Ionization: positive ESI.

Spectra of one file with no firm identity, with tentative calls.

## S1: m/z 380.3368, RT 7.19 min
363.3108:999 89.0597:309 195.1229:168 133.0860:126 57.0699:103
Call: Likely 3,6,9,12-Tetraoxatetracosan-1-ol, CCCCCCCCCCCCOCCOCCOCCOCCO or a close isomer (C20H42O5, [M+NH4]+). Class: Organooxygen compounds.
Annotated peaks: 363.3108 C20H43O5+ | 195.1229 C8H19O5+ | 57.0699 C4H9+
Structure candidates for C20H42O5 [M+NH4]+, most likely first: 3,6,9,12-Tetraoxatetracosan-1-ol, CCCCCCCCCCCCOCCOCCOCCOCCO, p=0.76 | 2-[2-[2-[2-(9-methylundecoxy)ethoxy]ethoxy]ethoxy]ethanol, CCC(C)CCCCCCCCOCCOCCOCCOCCO, p=0.03 | 2-[2-[2-[2-(10-methylundecoxy)ethoxy]ethoxy]ethoxy]ethanol, CC(C)CCCCCCCCCOCCOCCOCCOCCO, p=0.03 | not listed, p=0.18

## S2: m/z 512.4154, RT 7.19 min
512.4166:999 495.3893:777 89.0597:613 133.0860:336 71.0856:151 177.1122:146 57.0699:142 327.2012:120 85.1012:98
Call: Tentatively Dodecylheptaglycol, CCCCCCCCCCCCOCCOCCOCCOCCOCCOCCOCCO or a related isomer (C26H54O8, [M+NH4]+). Class: Organooxygen compounds.
Annotated peaks: 512.4166 precursor | 495.3893 C26H55O8+ | 327.2012 C14H31O8+ | 177.1122 C8H17O4+ | 133.0860 C6H13O3+ | 89.0597 C4H9O2+ | 85.1012 C6H13+ | 71.0856 C5H11+ | 57.0699 C4H9+
Structure candidates for C26H54O8 [M+NH4]+, most likely first: Dodecylheptaglycol, CCCCCCCCCCCCOCCOCCOCCOCCOCCOCCOCCO, p=0.63 | not listed, p=0.37

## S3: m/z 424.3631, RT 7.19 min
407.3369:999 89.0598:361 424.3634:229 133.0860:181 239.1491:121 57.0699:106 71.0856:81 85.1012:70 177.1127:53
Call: Likely Laureth-5, CCCCCCCCCCCCOCCOCCOCCOCCOCCO or a close isomer (C22H46O6, [M+NH4]+). Class: Organooxygen compounds.
Annotated peaks: 424.3634 precursor | 407.3369 C22H47O6+ | 239.1491 C10H23O6+ | 85.1012 C6H13+ | 71.0856 C5H11+ | 57.0699 C4H9+
Structure candidates for C22H46O6 [M+NH4]+, most likely first: Laureth-5, CCCCCCCCCCCCOCCOCCOCCOCCOCCO, p=0.75 | not listed, p=0.25

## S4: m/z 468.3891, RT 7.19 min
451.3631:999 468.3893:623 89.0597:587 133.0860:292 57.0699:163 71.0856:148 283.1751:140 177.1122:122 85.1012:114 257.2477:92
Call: Tentatively Hexaethylene glycol monododecyl ether, CCCCCCCCCCCCOCCOCCOCCOCCOCCOCCO or a related isomer (C24H50O7, [M+NH4]+). Class: Organooxygen compounds.
Annotated peaks: 468.3893 precursor | 451.3631 C24H51O7+ | 283.1751 C12H27O7+ | 257.2477 C16H33O2+ | 85.1012 C6H13+ | 71.0856 C5H11+ | 57.0699 C4H9+
Structure candidates for C24H50O7 [M+NH4]+, most likely first: Hexaethylene glycol monododecyl ether, CCCCCCCCCCCCOCCOCCOCCOCCOCCOCCO, p=0.66 | not listed, p=0.34

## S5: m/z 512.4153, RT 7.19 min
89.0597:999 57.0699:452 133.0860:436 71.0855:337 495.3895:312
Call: Likely Dodecylheptaglycol, CCCCCCCCCCCCOCCOCCOCCOCCOCCOCCOCCO or a close isomer (C26H54O8, [M+NH4]+). Class: Organooxygen compounds.
Annotated peaks: 495.3895 C26H55O8+ | 133.0860 C6H13O3+ | 89.0597 C4H9O2+ | 71.0855 C5H11+ | 57.0699 C4H9+
Structure candidates for C26H54O8 [M+NH4]+, most likely first: Dodecylheptaglycol, CCCCCCCCCCCCOCCOCCOCCOCCOCCOCCOCCO, p=0.72 | not listed, p=0.28

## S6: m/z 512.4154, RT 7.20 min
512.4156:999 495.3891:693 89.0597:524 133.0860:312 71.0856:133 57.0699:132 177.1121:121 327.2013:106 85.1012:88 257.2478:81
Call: Tentatively Dodecylheptaglycol, CCCCCCCCCCCCOCCOCCOCCOCCOCCOCCOCCO or a related isomer (C26H54O8, [M+NH4]+). Class: Organooxygen compounds.
Annotated peaks: 512.4156 precursor | 495.3891 C26H55O8+ | 327.2013 C14H31O8+ | 257.2478 C16H33O2+ | 177.1121 C8H17O4+ | 133.0860 C6H13O3+ | 89.0597 C4H9O2+ | 85.1012 C6H13+ | 71.0856 C5H11+ | 57.0699 C4H9+
Structure candidates for C26H54O8 [M+NH4]+, most likely first: Dodecylheptaglycol, CCCCCCCCCCCCOCCOCCOCCOCCOCCOCCOCCO, p=0.63 | not listed, p=0.37

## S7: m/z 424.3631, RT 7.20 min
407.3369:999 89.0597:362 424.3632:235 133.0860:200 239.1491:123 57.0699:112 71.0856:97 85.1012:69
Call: Likely Laureth-5, CCCCCCCCCCCCOCCOCCOCCOCCOCCO or a close isomer (C22H46O6, [M+NH4]+). Class: Organooxygen compounds.
Annotated peaks: 424.3632 precursor | 407.3369 C22H47O6+ | 239.1491 C10H23O6+ | 85.1012 C6H13+ | 71.0856 C5H11+ | 57.0699 C4H9+
Structure candidates for C22H46O6 [M+NH4]+, most likely first: Laureth-5, CCCCCCCCCCCCOCCOCCOCCOCCOCCO, p=0.75 | not listed, p=0.25

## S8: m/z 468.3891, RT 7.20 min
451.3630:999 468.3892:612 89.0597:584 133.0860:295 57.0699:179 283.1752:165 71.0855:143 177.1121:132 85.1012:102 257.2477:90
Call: Tentatively Hexaethylene glycol monododecyl ether, CCCCCCCCCCCCOCCOCCOCCOCCOCCOCCO or a related isomer (C24H50O7, [M+NH4]+). Class: Organooxygen compounds.
Annotated peaks: 468.3892 precursor | 451.3630 C24H51O7+ | 283.1752 C12H27O7+ | 257.2477 C16H33O2+ | 85.1012 C6H13+ | 71.0855 C5H11+ | 57.0699 C4H9+
Structure candidates for C24H50O7 [M+NH4]+, most likely first: Hexaethylene glycol monododecyl ether, CCCCCCCCCCCCOCCOCCOCCOCCOCCOCCO, p=0.66 | not listed, p=0.34

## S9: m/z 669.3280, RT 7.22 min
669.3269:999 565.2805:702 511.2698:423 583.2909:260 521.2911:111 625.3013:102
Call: Formula candidates: C37H49O11+, score 0.20.

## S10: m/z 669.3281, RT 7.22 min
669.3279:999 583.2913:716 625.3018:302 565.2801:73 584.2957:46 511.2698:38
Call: Formula candidates: C32H54NaO11S+, score 0.45.

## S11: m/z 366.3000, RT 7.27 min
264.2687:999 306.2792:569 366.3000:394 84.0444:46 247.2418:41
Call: Tentatively the lipid Cer 22:3;O2 (C22H39NO3, [M+H]+).
Annotated peaks: 366.3000 precursor | 306.2792 C20H36NO+ | 264.2687 C18H34N+ | 247.2418 C18H31+ | 84.0444 C4H6NO+

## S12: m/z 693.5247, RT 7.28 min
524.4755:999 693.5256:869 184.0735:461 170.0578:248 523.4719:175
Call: Composition C37H75NO8P+; not identified further. The selected precursor is its M+1 isotope peak.

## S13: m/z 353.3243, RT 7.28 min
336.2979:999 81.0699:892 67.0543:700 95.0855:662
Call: Composition C22H42NO2+; not identified further. The selected precursor is its M+1 isotope peak.

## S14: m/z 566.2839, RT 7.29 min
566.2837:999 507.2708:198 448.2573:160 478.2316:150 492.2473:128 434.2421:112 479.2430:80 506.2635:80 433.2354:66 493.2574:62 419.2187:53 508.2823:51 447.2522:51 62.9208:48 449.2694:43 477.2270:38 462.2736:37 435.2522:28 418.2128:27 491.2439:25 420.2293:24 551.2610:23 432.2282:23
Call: Neutral losses: C2H4O2 to 506.2635, C5H8O4 to 434.2421.

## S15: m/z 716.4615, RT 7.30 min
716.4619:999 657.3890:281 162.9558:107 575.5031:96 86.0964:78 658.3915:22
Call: Tentatively the lipid PC 28:0 (C36H72NO8P, [M+K]+). A better scan would help confirm this.
Annotated peaks: 716.4619 precursor | 657.3890 C33H63KO8P+ | 162.9558 C2H5KO4P+ | 86.0964 C5H12N+

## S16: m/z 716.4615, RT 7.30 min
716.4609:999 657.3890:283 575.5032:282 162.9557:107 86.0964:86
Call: Tentatively the lipid PC 28:0 (C36H72NO8P, [M+K]+). A better scan would help confirm this.
Annotated peaks: 716.4609 precursor | 657.3890 C33H63KO8P+ | 162.9557 C2H5KO4P+ | 86.0964 C5H12N+
